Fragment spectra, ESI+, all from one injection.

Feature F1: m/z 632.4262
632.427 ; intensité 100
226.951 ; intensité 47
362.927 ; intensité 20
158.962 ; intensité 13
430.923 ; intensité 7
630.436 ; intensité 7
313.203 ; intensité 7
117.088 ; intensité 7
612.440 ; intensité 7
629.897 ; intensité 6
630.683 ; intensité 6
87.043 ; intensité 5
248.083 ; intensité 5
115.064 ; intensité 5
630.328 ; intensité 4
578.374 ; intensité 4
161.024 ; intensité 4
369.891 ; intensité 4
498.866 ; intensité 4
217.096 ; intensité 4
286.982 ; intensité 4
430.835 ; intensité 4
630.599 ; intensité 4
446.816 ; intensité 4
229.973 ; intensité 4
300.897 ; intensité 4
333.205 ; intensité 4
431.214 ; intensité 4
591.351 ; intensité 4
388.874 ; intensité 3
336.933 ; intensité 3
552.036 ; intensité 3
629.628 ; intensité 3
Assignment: Best ion formula, uncertain: C33H63NO8P+. This scan alone may not settle the call. It comes off at 8.4 min.

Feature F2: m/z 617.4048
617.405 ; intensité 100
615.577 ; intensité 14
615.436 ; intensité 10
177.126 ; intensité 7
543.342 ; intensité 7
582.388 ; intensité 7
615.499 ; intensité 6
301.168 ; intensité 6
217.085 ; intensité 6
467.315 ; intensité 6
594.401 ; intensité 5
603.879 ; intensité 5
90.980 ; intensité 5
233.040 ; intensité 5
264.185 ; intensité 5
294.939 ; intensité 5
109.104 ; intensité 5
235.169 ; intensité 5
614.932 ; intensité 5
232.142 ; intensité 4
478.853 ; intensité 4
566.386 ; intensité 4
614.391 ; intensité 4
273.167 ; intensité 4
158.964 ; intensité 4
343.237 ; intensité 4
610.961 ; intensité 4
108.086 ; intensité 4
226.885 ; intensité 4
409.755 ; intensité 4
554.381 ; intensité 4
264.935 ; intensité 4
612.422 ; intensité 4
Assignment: Best ion formula, uncertain: C36H57O8+. This scan alone may not settle the call. It comes off at 8.4 min.

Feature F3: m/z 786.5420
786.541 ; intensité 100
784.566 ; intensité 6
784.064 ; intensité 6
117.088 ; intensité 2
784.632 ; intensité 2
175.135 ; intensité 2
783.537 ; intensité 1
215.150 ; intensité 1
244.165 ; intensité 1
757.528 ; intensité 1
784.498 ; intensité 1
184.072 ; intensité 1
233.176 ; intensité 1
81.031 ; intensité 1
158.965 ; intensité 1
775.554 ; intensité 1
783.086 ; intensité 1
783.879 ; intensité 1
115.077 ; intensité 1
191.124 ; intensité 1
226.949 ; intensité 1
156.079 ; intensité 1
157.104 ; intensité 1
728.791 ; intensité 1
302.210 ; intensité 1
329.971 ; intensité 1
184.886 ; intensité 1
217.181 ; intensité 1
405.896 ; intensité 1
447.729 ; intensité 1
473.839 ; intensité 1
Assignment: Best ion formula, uncertain: C46H77NO7P+. This scan alone may not settle the call. It comes off at 8.5 min.

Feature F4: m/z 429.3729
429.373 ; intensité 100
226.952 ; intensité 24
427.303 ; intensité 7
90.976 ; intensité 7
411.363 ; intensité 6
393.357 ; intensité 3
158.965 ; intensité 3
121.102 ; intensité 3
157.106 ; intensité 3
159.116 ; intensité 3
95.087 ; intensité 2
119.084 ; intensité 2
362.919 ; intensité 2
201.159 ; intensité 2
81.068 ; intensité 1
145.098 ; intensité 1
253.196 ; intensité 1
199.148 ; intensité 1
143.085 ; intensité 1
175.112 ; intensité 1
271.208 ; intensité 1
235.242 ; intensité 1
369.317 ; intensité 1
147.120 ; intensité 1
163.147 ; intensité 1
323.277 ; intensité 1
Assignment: Best ion formula, uncertain: C29H49O2+. It comes off at 8.5 min.

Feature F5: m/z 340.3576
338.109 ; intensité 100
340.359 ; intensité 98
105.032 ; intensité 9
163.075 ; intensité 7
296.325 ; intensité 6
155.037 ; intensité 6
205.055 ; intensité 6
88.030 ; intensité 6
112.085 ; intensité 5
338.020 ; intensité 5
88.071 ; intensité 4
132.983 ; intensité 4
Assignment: Best ion formula, uncertain: C22H46NO+. This scan alone may not settle the call. It comes off at 8.6 min.

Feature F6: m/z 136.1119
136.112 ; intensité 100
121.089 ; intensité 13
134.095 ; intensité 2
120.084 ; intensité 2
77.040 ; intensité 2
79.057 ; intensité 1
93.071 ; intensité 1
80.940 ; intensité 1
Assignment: Ion formula C9H14N+; adduct and structure open. This scan alone may not settle the call. (p = 0.90). It comes off at 8.6 min.
Fragment ions: m/z 121.089 C8H11N+•; m/z 136.112 C9H14N+ (precursor)

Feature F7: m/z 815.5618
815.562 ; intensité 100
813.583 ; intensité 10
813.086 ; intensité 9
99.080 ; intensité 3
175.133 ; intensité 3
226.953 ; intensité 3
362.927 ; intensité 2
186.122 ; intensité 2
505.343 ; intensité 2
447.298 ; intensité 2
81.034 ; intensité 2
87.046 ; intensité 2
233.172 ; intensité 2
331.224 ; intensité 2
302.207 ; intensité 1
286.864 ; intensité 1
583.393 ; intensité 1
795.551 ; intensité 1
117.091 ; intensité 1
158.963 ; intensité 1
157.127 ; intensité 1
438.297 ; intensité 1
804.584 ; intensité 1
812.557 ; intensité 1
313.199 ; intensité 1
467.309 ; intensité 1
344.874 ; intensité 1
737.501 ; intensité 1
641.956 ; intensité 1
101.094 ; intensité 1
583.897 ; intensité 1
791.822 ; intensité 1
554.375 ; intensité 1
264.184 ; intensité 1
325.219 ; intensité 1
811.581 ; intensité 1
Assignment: Best ion formula, uncertain: C42H82NNaO10P+. What was isolated is the M+1 isotope of that ion. It comes off at 8.7 min.

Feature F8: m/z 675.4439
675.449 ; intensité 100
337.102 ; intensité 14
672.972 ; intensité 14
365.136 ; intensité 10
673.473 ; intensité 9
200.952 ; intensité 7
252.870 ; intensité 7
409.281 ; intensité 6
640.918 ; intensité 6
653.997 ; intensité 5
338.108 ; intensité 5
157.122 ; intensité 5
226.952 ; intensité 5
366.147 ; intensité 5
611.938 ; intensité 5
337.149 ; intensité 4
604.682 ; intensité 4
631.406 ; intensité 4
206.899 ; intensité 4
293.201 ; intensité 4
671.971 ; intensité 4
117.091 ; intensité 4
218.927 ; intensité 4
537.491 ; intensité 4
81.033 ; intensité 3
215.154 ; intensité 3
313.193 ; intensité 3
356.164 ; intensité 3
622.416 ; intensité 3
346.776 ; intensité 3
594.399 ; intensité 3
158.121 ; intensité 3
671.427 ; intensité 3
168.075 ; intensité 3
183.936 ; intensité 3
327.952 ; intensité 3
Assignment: By mass alone: 157.122 C9H17O2+, 117.091 C6H13O2+. No formula scored well. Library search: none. It comes off at 8.8 min.

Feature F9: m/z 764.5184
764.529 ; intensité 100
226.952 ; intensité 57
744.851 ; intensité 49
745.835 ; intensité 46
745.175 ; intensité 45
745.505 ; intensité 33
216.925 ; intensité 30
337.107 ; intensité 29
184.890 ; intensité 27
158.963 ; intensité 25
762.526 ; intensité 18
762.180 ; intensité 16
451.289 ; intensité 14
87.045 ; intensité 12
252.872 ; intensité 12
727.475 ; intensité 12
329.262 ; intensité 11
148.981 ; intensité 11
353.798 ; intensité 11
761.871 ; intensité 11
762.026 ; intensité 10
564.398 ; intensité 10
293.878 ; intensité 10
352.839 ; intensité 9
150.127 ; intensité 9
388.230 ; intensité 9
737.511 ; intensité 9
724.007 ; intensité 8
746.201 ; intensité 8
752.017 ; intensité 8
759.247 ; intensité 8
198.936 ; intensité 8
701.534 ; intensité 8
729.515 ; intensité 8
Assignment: Best ion formula, uncertain: C43H75NO8P+. This scan alone may not settle the call. It comes off at 8.8 min.

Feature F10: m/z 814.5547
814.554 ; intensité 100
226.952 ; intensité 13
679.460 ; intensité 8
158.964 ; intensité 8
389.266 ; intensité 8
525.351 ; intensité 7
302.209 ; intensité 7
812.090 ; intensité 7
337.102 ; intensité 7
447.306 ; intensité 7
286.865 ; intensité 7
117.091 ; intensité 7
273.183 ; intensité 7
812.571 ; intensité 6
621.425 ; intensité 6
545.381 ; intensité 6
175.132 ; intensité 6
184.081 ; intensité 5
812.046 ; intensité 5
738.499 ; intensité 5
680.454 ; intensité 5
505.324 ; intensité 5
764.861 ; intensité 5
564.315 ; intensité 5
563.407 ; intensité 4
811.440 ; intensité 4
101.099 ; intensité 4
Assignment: Best ion formula, uncertain: C42H82NNaO10P+. This scan alone may not settle the call. It comes off at 8.8 min.

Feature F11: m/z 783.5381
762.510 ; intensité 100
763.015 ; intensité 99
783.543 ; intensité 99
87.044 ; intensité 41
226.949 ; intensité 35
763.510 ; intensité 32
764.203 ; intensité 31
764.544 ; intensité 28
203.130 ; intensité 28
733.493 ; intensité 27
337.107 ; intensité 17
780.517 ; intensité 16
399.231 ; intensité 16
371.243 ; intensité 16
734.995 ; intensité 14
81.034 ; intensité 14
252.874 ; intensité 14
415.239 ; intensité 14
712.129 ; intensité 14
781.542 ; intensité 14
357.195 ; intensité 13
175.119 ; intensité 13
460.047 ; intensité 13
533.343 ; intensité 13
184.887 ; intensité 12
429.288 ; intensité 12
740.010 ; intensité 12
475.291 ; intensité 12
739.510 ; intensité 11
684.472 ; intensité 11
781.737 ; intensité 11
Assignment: By mass alone: 87.044 C4H7O2+, 81.034 C5H5O+. No formula scored well. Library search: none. It comes off at 8.9 min.

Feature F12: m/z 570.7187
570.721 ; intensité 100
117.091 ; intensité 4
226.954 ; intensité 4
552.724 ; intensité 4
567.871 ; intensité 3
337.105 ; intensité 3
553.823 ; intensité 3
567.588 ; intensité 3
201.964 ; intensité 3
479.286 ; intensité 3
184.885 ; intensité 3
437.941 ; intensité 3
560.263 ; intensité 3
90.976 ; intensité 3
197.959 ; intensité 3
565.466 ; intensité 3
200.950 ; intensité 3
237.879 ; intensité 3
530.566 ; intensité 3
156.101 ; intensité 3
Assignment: Reads as inorganic or metal-containing ion. (p = 0.65). It comes off at 8.9 min.

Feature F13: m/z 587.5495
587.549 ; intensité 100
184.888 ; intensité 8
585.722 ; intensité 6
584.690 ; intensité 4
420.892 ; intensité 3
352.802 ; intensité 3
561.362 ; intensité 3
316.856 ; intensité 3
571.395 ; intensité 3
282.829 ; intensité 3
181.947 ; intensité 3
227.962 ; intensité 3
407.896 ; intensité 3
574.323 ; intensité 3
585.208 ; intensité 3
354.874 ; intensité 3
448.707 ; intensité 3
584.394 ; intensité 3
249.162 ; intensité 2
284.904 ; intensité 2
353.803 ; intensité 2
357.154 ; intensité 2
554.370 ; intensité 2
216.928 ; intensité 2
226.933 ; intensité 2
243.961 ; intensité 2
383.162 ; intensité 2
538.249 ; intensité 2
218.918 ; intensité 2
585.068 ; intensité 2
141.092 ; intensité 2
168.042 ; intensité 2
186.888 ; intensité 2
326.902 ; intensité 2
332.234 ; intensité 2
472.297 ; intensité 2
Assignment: Reads as inorganic or metal-containing ion. (p = 0.65). It comes off at 8.9 min.

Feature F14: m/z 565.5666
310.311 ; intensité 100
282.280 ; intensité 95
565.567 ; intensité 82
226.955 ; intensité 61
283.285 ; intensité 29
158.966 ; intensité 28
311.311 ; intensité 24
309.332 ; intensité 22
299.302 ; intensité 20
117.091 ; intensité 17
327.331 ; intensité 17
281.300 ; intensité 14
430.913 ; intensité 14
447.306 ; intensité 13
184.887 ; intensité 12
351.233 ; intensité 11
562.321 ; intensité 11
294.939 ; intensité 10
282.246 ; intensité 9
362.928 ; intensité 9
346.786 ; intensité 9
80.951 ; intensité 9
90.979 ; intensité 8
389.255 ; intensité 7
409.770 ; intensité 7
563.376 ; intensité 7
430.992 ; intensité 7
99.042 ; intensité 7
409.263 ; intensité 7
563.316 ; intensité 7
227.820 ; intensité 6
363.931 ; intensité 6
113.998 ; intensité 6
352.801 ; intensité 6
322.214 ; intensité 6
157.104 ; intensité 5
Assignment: Ion formula C36H73N2O2+; adduct and structure open. This scan alone may not settle the call. It comes off at 8.9 min.

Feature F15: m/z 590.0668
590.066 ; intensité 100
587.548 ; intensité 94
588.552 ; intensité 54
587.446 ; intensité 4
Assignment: Reads as inorganic or metal-containing ion. This scan alone may not settle the call. (p = 0.78). It comes off at 9.1 min.

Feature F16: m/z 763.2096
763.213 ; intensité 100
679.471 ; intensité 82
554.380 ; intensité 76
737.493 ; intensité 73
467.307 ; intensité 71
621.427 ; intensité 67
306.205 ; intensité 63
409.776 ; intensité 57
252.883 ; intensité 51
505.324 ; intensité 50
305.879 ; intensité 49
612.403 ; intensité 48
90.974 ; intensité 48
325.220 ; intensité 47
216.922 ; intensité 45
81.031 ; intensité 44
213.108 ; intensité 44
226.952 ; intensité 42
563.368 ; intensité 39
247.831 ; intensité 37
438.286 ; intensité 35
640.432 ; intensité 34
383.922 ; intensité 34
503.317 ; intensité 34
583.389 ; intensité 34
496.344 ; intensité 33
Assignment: Best ion formula, uncertain: C33H40NaO19+. This scan alone may not settle the call. It comes off at 9.2 min.

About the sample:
Organism or sample type: Homo sapiens
Mass spectrometer: maXis
Preparation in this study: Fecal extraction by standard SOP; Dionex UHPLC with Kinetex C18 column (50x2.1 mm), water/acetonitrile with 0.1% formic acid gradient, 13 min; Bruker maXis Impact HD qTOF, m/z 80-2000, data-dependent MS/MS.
Run details: material: feces
Study: Danone fermentation study
Tags: fecal, fermentation, fermented foods
Repository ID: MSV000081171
